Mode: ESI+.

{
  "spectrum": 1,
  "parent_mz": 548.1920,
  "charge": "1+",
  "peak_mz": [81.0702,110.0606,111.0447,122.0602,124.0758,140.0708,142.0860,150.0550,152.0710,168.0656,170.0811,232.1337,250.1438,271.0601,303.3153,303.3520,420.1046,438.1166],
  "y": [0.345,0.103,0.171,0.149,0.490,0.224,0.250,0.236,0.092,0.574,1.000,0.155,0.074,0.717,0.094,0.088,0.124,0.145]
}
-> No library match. Formula candidates: C30H30NO9+ (79% of fragment height). If right, neutral C30H29NO9, [M+H]+. Assuming C30H30NO9+: main product ions: 271.0601 C15H11O5+, 250.1438 C14H20NO3+, 232.1337 C14H18NO2+, 170.0811 C8H12NO3+, 168.0656 C8H10NO3+, 152.0710 C8H10NO2+, 150.0550 C8H8NO2+, 142.0860 C7H12NO2+, 140.0708 C7H10NO2+, 124.0758 C7H10NO+, 122.0602 C7H8NO+, 111.0447 C6H7O2+, 110.0606 C6H8NO+, 81.0702 C6H9+. It comes off at 10.4 min.

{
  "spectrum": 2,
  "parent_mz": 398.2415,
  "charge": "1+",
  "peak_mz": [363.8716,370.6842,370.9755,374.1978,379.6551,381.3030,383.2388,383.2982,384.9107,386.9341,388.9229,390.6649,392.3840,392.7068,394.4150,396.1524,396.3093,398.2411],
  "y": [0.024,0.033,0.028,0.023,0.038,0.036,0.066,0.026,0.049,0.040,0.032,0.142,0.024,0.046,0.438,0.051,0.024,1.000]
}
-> Ion formula C21H33N3NaO3+; adduct and structure open. Another ion of the same compound would help confirm this. It comes off at 10.5 min.

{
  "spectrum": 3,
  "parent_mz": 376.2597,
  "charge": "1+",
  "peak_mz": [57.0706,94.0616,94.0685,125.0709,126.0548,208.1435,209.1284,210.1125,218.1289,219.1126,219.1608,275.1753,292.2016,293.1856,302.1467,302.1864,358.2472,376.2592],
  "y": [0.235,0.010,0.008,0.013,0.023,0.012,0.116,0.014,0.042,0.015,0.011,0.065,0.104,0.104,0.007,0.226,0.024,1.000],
  "ann": ["C4H9+","","","C6H9N2O+","C6H8NO2+","","C11H17N2O2+","C11H16NO3+","C12H16N3O+","C12H15N2O2+","","C16H23N2O2+","C16H26N3O2+ (C5H8O lost)","C16H25N2O3+ (C5H9N lost)","","C17H24N3O2+ (C4H10O lost)","","precursor"]
}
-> Likely CC(C)(C)C(=O)Nc1cc(NC(=O)C(C)(C)C)cc(NC(=O)C(C)(C)C)c1 (C21H33N3O3, [M+H]+). Likely class: Benzene and substituted derivatives. Estimated probability 0.75. It comes off at 10.5 min.
Possible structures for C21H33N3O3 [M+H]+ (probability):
- CC(C)(C)C(=O)Nc1cc(NC(=O)C(C)(C)C)cc(NC(=O)C(C)(C)C)c1, p=75%
- none of these, p=25%

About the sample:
MS platform: Q Exactive HF
Preparation in this study: Mixture of known natural product standards analysed on a Q Exactive HF with DDA MS/MS or all-ion fragmentation.
Study design: A mixture of known natural products was analysed to compare data-dependent MS/MS acquisition with all-ion fragmentation on the same instrument. The runs differ only in acquisition mode.
Sample metadata: material: mixture of known natural products; method: data dependent acquisition MS/MS (DDA), Q Exactive HF; run type: standard
Dataset: DDA MS/MS and AIF of a mixture of known Natural Products.
Tags: DDA, AIF, Natural Products
Accession: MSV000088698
